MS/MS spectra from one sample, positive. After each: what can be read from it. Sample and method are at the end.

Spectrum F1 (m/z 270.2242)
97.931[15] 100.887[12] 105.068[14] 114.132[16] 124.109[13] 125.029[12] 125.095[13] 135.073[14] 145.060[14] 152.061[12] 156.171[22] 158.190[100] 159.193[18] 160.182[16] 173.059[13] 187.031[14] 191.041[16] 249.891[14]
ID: By mass alone: 158.190 C10H24N+. No formula scored well. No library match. Observed at 326 s.

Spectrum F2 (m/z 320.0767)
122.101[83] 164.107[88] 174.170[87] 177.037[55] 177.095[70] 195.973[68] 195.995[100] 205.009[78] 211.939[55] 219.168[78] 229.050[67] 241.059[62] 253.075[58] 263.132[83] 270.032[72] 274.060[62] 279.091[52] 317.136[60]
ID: No formula scored well. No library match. Observed at 339 s.

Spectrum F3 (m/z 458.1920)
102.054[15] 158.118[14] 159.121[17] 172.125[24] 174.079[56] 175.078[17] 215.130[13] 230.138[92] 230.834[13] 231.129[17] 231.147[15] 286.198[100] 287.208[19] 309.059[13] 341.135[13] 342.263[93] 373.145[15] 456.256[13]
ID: By mass alone: 102.054 C4H8NO2+. No formula scored well. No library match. Observed at 351 s.

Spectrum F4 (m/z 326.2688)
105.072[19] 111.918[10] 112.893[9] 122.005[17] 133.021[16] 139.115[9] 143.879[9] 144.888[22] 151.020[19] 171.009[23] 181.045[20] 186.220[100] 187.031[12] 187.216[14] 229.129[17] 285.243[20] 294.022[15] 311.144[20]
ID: Tentative formulas, best first: C19H36NO3+ (34% of fragment height). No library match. Observed at 372 s.

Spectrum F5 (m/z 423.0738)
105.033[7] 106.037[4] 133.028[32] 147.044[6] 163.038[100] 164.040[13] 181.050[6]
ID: Tentative formulas, best first: C11H23N2O11S2+ (87% of fragment height). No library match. Observed at 381 s.

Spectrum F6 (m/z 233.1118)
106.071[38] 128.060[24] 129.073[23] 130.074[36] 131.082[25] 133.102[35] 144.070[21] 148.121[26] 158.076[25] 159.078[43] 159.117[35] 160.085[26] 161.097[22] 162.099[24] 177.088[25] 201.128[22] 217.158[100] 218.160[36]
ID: No formula scored well. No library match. Observed at 382 s.

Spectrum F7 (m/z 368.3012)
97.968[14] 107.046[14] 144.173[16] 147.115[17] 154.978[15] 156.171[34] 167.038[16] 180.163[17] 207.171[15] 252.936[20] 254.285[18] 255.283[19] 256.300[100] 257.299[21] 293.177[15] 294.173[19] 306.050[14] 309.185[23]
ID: By mass alone: 144.173 C9H22N+. No formula scored well. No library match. Observed at 387 s.

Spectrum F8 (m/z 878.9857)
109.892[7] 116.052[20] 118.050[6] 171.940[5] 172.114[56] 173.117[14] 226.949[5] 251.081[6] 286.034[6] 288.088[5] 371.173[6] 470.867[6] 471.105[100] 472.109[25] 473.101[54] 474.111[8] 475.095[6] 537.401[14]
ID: By mass alone: 118.050 C4H8NO3+. No formula scored well. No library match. Observed at 468 s.

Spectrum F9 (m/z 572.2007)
174.127[28] [C12H16N+] 175.112[37] [C12H15O+] 202.122[95] [C13H16NO+] 203.123[26] 220.132[49] 230.117[21] [C14H16NO2+] 248.128[100] [C14H18NO3+] 249.131[20] 266.138[66] [C14H20NO4+] 288.121[32] 317.172[20] [C19H25O4+] 348.143[13] 400.246[87] 401.247[21] 460.265[66] 461.272[20] 512.369[68] 513.375[24]
ID: Best ion formula, uncertain: C25H34NO14+. This scan alone may not settle the call. Observed at 488 s.

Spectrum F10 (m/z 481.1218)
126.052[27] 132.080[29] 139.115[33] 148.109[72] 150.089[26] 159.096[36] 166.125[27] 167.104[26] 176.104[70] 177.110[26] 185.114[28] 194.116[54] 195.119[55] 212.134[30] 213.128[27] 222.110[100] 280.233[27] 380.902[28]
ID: No formula scored well. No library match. Observed at 491 s.

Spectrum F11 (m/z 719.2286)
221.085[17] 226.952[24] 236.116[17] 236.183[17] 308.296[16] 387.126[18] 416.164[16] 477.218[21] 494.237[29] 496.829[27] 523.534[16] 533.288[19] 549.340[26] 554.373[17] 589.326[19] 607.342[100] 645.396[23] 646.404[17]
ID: No formula scored well. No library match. Observed at 509 s.

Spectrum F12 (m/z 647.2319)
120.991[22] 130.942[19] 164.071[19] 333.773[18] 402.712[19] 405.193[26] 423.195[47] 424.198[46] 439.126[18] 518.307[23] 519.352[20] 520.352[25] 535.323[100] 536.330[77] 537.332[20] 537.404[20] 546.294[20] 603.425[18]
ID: No formula scored well. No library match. Observed at 523 s.

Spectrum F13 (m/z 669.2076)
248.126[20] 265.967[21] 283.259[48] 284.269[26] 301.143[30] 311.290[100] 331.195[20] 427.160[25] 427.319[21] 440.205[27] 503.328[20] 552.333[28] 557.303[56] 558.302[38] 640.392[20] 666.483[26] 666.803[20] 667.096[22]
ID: No formula scored well. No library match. Observed at 528 s.

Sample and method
MS platform: maXis
Sample metadata: method: Bruker maXis qTOF, positive ESI, C18 reversed phase LC-MS/MS; material: natural product library compound MLS001049111; run type: standard
Study: NIH Natural Products Library
Accession: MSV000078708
